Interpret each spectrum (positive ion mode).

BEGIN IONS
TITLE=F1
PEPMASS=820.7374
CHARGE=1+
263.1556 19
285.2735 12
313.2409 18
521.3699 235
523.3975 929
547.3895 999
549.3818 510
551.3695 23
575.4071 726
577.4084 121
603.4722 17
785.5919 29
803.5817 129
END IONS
Tentative composition C51H98NO6+. A better scan would help confirm this. Some main peaks are unassigned, so the spectrum may be mixed. Observed at 27.2 min.

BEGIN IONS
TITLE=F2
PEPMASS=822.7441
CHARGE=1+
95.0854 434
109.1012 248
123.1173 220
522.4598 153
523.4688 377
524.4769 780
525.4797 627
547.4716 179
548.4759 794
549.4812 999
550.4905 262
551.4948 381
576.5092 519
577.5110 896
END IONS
Ion formula C51H98NO6+; adduct and structure open. The selected precursor is its M+2 isotope peak. Observed at 27.3 min.

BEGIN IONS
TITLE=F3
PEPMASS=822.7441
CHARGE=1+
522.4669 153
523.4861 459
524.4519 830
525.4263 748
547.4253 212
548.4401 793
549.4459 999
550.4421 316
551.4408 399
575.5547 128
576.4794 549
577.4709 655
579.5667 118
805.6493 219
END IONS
Tentative composition C51H98NO6+. The selected precursor is its M+2 isotope peak. Observed at 27.3 min.

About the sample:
Organism or sample type: Homo sapiens
Acquired on: LTQ Velos ETD
Clinical group: undiagnosed disease network participant (proband or relative)
Method: LC-MS/MS lipidomics positive mode
Material: blood plasma
Data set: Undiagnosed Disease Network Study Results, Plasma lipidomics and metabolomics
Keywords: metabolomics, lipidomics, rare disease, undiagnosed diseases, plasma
